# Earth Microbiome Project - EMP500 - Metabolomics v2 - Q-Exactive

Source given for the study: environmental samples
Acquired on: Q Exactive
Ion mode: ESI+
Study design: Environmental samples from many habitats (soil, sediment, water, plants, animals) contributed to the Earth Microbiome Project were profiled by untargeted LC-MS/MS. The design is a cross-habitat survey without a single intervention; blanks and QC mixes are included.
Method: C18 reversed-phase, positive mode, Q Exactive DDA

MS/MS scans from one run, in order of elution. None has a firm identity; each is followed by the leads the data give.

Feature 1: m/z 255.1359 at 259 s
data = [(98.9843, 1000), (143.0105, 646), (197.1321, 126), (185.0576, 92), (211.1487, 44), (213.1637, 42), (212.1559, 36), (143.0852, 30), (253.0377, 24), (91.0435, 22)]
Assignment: Best ion formula, uncertain: C10H24O5P+. Likely class: Organic phosphoric acids and derivatives. Estimated probability 0.68.
Annotated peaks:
  185.0576 C5H14O5P+ (loss of C5H10)
  143.0105 C2H8O5P+
  98.9843 H4O4P+

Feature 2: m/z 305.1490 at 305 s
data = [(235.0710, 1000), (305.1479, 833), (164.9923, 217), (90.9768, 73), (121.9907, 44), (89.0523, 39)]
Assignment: Ranked ion formulas (unconfirmed): C12H27NaO5P+ 0.30. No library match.

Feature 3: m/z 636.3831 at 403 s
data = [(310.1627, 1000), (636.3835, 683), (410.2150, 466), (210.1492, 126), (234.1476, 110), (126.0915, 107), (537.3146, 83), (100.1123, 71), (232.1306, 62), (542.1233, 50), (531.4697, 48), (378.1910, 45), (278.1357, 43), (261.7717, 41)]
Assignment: Best ion formula, uncertain: C31H55N3NaO9+. This ion alone may not settle the call. Estimated probability 0.76.
Annotated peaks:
  636.3835 C31H55N3NaO9+ precursor
  537.3146 C26H46N2NaO8+ (loss of C5H9NO)
  378.1910 C20H28NO6+
  310.1627 C14H25NNaO5+
  234.1476 C12H21NNaO2+
  232.1306 C12H19NNaO2+
  210.1492 C12H20NO2+
  126.0915 C7H12NO+
  100.1123 C6H14N+

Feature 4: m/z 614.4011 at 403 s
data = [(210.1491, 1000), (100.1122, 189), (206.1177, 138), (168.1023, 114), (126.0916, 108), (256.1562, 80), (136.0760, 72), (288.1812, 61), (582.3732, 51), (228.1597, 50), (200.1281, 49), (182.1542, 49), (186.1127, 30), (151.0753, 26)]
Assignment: Best ion formula, uncertain: C31H56N3O9+. Estimated probability 0.77.
Annotated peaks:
  288.1812 C14H26NO5+
  228.1597 C12H22NO3+
  210.1491 C12H20NO2+
  206.1177 C12H16NO2+
  200.1281 C10H18NO3+
  182.1542 C11H20NO+
  168.1023 C9H14NO2+
  136.0760 C8H10NO+
  126.0916 C7H12NO+
  100.1122 C6H14N+

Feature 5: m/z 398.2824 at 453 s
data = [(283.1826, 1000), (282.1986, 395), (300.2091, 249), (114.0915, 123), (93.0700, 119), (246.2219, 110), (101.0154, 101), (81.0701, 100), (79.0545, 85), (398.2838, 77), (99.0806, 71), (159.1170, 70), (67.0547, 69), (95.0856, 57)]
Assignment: By mass alone: 159.1170 C12H15+, 114.0915 C6H12NO+, 99.0806 C6H11O+, 95.0856 C7H11+, 93.0700 C7H9+, 81.0701 C6H9+, 79.0545 C6H7+, 67.0547 C5H7+. Ranked ion formulas (unconfirmed): C22H41NO3P+ 0.20. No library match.

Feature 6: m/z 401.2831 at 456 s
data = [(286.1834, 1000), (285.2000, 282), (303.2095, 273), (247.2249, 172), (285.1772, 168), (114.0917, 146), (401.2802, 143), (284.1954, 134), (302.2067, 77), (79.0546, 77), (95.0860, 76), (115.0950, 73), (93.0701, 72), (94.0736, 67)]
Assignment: By mass alone: 114.0917 C6H12NO+, 95.0860 C7H11+, 93.0701 C7H9+, 79.0546 C6H7+. Ranked ion formulas (unconfirmed): C21H41N2O3S+ 0.13. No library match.
